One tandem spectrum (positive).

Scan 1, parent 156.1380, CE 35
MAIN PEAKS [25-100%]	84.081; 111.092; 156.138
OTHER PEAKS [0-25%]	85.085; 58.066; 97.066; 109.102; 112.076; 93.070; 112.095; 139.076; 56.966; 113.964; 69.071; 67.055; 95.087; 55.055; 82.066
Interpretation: Assigned ions: 84.081 C5H10N+, 58.066 C3H8N+. Tentative composition C9H18NO+.
